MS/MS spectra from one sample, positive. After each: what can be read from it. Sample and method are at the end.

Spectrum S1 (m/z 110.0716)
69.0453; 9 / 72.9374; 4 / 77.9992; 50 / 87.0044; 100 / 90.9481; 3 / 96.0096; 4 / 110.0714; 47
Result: C5H8N3+; most likely C5H7N3 as [M+H]+. No structure assigned. Much of the strong signal is not assigned to this ion. RT 32.7 min.

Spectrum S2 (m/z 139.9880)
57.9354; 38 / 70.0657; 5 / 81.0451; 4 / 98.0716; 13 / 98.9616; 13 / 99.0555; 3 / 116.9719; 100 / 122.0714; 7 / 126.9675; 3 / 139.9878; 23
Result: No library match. Formula: undetermined. RT 32.7 min.

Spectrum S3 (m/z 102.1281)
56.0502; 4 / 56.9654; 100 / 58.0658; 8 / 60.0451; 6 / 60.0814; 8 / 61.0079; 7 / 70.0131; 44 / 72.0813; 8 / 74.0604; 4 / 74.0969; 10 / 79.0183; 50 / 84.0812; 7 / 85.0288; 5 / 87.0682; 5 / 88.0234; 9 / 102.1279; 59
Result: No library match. Formula: undetermined. Mass differences fit C2H4 to 74.0969. Small ions: 74.0969 C4H12N+. RT 32.7 min.

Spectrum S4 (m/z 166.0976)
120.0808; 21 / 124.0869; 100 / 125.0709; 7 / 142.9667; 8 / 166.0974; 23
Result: C8H12N3O+; most likely C8H11N3O as [M+H]+. No structure assigned. Class: Organonitrogen compounds. RT 32.7 min.
Fragment ions: 166.0974 C8H12N3O+ precursor | 125.0709 C6H9N2O+ loss of C2H3N | 124.0869 C6H10N3+ loss of C2H2O

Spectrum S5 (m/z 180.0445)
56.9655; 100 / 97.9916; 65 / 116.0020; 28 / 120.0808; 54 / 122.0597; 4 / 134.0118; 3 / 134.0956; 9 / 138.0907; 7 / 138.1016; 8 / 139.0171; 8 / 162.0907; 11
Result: Reads as calcium adduct ion (CaC6H10N3O+). RT 32.7 min.

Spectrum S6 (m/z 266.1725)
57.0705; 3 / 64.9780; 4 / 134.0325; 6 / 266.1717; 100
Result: Ion formula C13H25NNaO3+; adduct and structure open. This ion alone may not settle the call. RT 32.7 min.

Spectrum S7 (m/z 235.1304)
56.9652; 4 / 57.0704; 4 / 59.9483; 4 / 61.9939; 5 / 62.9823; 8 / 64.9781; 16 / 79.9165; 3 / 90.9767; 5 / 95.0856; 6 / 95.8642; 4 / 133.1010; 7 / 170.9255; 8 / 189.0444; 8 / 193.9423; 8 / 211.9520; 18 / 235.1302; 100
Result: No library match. Formula: undetermined. Small ions: 95.0856 C7H11+. RT 32.7 min.

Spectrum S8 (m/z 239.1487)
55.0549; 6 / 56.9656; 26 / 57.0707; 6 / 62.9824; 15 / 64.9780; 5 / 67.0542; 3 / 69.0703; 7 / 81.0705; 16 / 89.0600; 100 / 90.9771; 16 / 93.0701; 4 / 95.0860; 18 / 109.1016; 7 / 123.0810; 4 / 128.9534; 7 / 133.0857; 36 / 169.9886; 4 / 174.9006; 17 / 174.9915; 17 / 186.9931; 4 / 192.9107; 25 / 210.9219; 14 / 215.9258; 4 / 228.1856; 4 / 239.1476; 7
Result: [M+H]+ of C10H22O6; best candidate, uncertain: pentaethylene glycol, OCCOCCOCCOCCOCCO. RT 32.7 min.
Fragment ions: 239.1476 C10H23O6+ precursor | 133.0857 C6H13O3+ loss of C4H10O3 | 123.0810 C8H11O+ loss of C2H12O5 | 109.1016 C8H13+ loss of C2H10O6 | 95.0860 C7H11+ loss of C3H12O6 | 93.0701 C7H9+ loss of C3H14O6 | 89.0600 C4H9O2+ loss of C6H14O4 | 81.0705 C6H9+ loss of C4H14O6 | 69.0703 C5H9+ loss of C5H14O6 | 57.0707 C4H9+ loss of C6H14O6 | 55.0549 C4H7+ loss of C6H16O6
Chance of each structure for C10H22O6 [M+H]+: pentaethylene glycol, OCCOCCOCCOCCOCCO: 0.62 | not listed: 0.38

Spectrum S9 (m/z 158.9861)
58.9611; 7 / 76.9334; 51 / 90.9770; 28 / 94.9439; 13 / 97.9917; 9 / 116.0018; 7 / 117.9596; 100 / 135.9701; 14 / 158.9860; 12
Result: Likely inorganic or metal-containing ion. RT 32.7 min.

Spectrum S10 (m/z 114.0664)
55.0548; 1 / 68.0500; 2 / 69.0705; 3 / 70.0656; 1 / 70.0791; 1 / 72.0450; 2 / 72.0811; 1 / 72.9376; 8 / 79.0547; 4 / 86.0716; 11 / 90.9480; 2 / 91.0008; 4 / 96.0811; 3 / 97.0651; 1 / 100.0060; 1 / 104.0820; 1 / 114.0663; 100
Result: Ion formula C4H8N3O+; adduct and structure open. A better scan would help confirm this. RT 32.7 min.

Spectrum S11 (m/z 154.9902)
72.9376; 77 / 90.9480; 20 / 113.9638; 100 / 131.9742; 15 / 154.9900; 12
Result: Likely inorganic or metal-containing ion. RT 32.8 min.

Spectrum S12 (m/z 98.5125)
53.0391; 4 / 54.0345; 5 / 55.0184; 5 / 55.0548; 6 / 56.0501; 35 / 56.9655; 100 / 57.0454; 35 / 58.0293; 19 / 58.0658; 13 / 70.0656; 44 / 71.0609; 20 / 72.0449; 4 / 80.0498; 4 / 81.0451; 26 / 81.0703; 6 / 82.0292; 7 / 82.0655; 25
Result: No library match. Formula: undetermined. RT 32.8 min.

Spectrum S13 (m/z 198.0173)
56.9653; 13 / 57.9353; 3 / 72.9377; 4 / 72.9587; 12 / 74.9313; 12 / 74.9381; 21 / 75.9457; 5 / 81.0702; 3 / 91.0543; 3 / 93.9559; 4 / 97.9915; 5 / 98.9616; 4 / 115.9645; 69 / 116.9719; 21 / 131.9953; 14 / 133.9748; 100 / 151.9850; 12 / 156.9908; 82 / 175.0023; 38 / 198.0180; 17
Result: Likely inorganic or metal-containing ion. RT 32.8 min.

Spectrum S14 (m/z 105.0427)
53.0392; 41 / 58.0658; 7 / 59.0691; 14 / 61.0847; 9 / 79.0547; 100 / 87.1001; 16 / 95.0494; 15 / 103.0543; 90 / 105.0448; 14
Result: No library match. Formula: undetermined. RT 32.8 min.

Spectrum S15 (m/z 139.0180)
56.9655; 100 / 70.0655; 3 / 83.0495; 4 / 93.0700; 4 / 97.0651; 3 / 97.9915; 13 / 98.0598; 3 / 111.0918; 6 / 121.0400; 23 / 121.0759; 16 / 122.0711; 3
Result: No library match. Formula: undetermined. RT 32.8 min.

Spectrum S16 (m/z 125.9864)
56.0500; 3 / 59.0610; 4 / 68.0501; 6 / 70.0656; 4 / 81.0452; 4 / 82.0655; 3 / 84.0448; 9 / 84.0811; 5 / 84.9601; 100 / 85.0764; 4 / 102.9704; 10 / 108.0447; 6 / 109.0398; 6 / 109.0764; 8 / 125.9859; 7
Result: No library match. Formula: undetermined. RT 32.8 min.

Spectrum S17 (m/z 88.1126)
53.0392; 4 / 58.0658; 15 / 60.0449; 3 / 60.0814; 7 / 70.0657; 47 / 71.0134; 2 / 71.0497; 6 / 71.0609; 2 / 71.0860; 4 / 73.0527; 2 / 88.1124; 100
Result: C5H14N+; most likely C5H13N as [M+H]+. No structure assigned. RT 32.8 min.

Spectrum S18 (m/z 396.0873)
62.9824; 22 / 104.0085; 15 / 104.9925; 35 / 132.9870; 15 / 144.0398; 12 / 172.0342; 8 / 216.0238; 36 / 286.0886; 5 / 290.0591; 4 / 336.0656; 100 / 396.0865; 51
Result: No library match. Formula: undetermined. Mass differences fit C2H4O2 to 336.0656, C6H12O6 to 216.0238. RT 32.8 min.

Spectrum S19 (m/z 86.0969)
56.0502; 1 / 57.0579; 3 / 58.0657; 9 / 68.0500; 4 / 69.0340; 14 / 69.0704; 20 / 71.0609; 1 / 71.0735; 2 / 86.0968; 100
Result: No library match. Formula: undetermined. Mass differences fit NH3 to 69.0704, C2H4 to 58.0657. RT 32.8 min.

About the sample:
Acquired on: Q Exactive Plus
Study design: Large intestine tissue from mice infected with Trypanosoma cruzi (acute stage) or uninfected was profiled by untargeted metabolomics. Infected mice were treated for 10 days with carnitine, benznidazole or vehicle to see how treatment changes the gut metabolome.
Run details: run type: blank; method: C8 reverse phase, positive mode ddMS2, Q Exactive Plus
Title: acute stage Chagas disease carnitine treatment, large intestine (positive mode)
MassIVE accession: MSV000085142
